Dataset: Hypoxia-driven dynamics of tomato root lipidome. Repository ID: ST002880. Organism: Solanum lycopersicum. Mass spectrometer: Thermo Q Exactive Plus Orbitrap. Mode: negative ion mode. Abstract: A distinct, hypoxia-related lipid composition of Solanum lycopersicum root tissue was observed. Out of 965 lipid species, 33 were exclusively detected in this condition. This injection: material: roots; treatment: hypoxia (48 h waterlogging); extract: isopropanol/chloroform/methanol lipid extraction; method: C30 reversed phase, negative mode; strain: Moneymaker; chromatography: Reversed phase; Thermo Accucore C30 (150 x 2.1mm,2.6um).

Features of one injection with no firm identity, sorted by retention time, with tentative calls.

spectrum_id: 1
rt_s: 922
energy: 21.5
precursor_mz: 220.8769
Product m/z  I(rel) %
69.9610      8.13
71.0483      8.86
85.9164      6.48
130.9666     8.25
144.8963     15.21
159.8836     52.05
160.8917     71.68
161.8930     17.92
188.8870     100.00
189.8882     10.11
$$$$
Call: Reads as inorganic or metal-containing ion.

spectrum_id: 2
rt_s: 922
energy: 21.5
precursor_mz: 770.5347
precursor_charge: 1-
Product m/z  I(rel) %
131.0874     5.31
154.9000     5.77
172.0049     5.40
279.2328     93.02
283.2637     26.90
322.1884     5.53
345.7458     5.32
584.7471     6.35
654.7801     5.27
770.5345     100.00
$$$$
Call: Tentatively the lipid PS O-36:3 (C42H78NO9P, [M-H]-).
Annotated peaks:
- 131.0874: C10H11-
- 279.2328: C18H31O2-
- 283.2637: C18H35O2-
- 770.5345: C42H77NO9P- precursor

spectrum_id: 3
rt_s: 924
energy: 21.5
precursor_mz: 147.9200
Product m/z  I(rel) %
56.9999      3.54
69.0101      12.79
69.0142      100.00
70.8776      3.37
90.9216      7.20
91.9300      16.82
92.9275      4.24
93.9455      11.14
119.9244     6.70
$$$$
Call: Reads as inorganic or metal-containing ion. This scan alone may not settle the call.

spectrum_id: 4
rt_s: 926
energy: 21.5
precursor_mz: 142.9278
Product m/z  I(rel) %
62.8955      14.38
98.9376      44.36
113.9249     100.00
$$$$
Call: Reads as inorganic or metal-containing ion. This scan alone may not settle the call. The spectrum may be mixed.

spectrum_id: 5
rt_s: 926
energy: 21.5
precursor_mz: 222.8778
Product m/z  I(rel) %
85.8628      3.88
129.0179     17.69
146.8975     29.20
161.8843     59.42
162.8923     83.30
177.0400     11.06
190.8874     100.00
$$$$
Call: Reads as inorganic or metal-containing ion.

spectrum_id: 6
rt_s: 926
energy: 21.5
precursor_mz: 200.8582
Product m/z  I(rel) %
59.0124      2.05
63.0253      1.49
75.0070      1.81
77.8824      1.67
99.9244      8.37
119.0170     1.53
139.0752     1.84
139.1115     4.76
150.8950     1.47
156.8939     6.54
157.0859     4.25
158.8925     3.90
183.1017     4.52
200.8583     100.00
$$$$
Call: Reads as inorganic or metal-containing ion. The spectrum may be mixed.

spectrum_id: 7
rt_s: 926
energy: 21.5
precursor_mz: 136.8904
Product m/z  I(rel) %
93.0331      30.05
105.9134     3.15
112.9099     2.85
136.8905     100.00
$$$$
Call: Reads as inorganic or metal-containing ion. This scan alone may not settle the call. The spectrum may be mixed.

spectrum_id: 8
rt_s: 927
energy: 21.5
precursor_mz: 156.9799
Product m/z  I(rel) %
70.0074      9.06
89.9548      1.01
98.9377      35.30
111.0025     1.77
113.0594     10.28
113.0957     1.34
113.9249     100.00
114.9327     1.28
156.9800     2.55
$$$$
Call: Reads as inorganic or metal-containing ion.
